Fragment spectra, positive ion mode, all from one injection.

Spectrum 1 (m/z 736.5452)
736.541/119  185.081/50  184.078/999 [C12H10NO+]  125.004/116  87.051/67  86.102/117  75.107/160
Best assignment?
Best ion formula, uncertain: C39H79NO9P+. This scan alone may not settle the call. (p = 0.77). RT 7.0 min.

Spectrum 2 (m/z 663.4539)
607.387/179  552.333/249  551.332/329 [C34H48O4P+]  496.274/272  495.267/628 [C30H40O4P+]  440.208/174  439.203/631 [C26H32O4P+]  383.140/494 [C22H24O4P+]  327.081/999  251.050/596  250.260/189  236.239/177  147.123/218  87.051/223
Identity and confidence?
Ion C42H64O4P+, likely [M+H]+ of C42H63O4P; structure open. Class: Organic phosphoric acids and derivatives. (p = 0.73). RT 7.0 min.
Chance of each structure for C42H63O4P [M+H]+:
- Tris(2,4-di-tert-butylphenyl)phosphate, CC(C)(C)c1ccc(OP(=O)(Oc2ccc(C(C)(C)C)cc2C(C)(C)C)Oc2ccc(C(C)(C)C)cc2C(C)(C)C)c(C(C)(C)C)c1 14%
- tris(2,6-ditert-butylphenyl) phosphate, CC(C)(C)c1cccc(C(C)(C)C)c1OP(=O)(Oc1c(C(C)(C)C)cccc1C(C)(C)C)Oc1c(C(C)(C)C)cccc1C(C)(C)C 5%
- tris(2,3-ditert-butylphenyl) phosphate, CC(C)(C)c1cccc(OP(=O)(Oc2cccc(C(C)(C)C)c2C(C)(C)C)Oc2cccc(C(C)(C)C)c2C(C)(C)C)c1C(C)(C)C 3%
- none of these 78%

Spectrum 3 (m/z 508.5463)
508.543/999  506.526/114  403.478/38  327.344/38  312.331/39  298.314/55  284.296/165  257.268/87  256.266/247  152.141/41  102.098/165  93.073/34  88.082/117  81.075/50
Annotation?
Best ion formula, uncertain: C34H70NO+. RT 7.3 min.

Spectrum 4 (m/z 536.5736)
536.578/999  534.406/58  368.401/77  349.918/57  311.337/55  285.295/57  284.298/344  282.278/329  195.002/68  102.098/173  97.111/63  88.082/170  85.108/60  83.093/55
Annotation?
Best ion formula, uncertain: C36H74NO+. This scan alone may not settle the call. RT 7.8 min.

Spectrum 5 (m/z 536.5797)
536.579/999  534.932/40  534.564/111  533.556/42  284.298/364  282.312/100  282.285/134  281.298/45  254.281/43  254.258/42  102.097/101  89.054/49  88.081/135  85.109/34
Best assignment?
Best ion formula, uncertain: C36H74NO+. This scan alone may not settle the call. RT 7.8 min.

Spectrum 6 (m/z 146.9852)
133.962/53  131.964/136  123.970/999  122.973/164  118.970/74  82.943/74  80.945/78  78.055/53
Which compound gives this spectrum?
Likely inorganic or metal-containing ion. This scan alone may not settle the call. (p = 0.78). RT 7.9 min.

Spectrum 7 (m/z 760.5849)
185.080/55  184.077/999 [C12H10NO+]  125.005/134  86.104/157
Identity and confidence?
Ion C42H83NO8P+, likely [M+H]+ of C42H82NO8P; structure open. This scan alone may not settle the call. (p = 0.86). RT 8.7 min.

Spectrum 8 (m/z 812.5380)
751.523/43  627.530/54  208.001/124 [C5H7NO6P+]  185.081/53  184.078/999 [C12H10NO+]  146.986/84 [C4H4O4P+]  125.005/153  104.114/50  95.092/72  86.103/283
Identity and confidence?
Best ion formula, uncertain: C44H79NO10P+. Class: Glycerophospholipids. (p = 0.58). RT 8.7 min.

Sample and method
Organism: Mus musculus
Mass spectrometer: impact
Sample: treatment: uninfected control; material: ear tissue, lesion-adjacent edge or matched edge; time: 8 weeks post-infection; extract: organic (dichloromethane:methanol 3:1)
Title: Leishmania major ear infection Apr 2017
